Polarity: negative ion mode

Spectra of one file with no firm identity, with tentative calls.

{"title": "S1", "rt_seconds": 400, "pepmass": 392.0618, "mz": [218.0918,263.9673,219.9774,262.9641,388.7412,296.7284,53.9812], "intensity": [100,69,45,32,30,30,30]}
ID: Reads as inorganic or metal-containing ion. Confidence 0.65.

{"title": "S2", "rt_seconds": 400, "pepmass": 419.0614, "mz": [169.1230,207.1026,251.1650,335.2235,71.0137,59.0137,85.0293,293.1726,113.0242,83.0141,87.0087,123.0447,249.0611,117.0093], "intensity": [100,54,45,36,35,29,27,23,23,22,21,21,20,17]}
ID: Fragments with one fitting formula: 169.1230 C10H17O2-, 123.0447 C7H7O2-, 113.0242 C5H5O3-, 87.0087 C3H3O3-, 85.0293 C4H5O2-, 83.0141 C4H3O2-, 71.0137 C3H3O2-, 59.0137 C2H3O2-.

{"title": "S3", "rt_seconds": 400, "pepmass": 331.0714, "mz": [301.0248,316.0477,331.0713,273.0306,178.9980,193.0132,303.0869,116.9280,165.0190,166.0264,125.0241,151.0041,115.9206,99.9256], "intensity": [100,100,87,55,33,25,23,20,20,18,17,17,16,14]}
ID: Fragments with one fitting formula: 125.0241 C6H5O3-. Candidate ion formulas, none certain: C11H15N4O6S- 0.49.

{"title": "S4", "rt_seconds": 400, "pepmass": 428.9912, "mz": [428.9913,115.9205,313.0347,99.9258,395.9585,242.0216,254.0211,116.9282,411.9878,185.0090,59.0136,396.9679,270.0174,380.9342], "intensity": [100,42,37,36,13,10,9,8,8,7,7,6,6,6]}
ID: Fragments with one fitting formula: 59.0136 C2H3O2-.

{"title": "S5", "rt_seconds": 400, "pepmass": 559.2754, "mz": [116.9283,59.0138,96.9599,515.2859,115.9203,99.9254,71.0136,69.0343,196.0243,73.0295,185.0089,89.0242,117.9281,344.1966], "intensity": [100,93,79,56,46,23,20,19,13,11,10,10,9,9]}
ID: The ion is C27H43O12-. This ion alone may not settle the call. Some main peaks are unassigned, so the spectrum may be mixed.

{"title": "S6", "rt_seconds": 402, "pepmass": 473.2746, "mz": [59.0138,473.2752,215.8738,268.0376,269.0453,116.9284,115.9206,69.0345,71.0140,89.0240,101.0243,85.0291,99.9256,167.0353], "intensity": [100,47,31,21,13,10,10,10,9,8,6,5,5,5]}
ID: Best ion formula, uncertain: C24H41O9-. Confidence 0.61.
Annotated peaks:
  473.2752 C24H41O9- (precursor)
  167.0353 C8H7O4-
  101.0243 C4H5O3-
  89.0240 C3H5O3-
  85.0291 C4H5O2-
  71.0140 C3H3O2-
  69.0345 C4H5O-
  59.0138 C2H3O2-

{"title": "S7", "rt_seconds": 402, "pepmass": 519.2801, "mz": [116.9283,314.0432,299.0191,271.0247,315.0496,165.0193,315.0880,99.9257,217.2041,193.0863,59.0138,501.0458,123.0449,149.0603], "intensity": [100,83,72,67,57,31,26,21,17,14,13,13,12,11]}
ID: Fragments with one fitting formula: 123.0449 C7H7O2-, 59.0138 C2H3O2-.

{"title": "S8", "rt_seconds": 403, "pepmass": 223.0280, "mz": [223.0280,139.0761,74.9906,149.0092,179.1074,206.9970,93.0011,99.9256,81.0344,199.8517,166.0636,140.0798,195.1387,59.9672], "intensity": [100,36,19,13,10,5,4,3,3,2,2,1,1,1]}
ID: Fragments with one fitting formula: 81.0344 C5H5O-.
